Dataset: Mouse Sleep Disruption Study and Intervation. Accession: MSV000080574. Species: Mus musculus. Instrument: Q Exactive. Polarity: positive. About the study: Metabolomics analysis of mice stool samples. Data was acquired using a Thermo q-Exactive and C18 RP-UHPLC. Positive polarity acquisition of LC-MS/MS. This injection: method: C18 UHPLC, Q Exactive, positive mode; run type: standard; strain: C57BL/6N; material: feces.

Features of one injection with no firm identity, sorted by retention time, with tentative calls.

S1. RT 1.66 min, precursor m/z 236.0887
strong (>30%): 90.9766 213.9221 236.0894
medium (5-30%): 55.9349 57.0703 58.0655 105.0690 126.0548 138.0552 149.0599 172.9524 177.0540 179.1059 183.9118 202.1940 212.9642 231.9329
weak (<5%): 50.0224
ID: Ion formula C10H15NNaO4+; adduct and structure open. Another ion of the same compound would help confirm this.

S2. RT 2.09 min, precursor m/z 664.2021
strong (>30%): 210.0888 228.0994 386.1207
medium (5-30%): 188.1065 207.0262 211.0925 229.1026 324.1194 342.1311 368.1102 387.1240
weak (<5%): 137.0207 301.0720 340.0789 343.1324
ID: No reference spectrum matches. Ranked ion formulas (unconfirmed): C32H35NNaO13+ (score 0.09, explains 100%).

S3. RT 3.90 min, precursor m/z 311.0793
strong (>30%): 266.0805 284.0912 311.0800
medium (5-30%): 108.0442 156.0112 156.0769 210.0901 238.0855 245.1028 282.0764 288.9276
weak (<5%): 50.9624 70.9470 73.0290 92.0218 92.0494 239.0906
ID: Ion formula C12H15N4O4S+; adduct and structure open.

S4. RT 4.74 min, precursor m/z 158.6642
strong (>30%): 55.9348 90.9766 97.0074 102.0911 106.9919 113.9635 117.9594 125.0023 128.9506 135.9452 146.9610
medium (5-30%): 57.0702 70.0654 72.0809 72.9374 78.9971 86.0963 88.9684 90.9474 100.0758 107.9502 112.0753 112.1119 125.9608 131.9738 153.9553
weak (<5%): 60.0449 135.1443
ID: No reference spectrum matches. No confident formula.
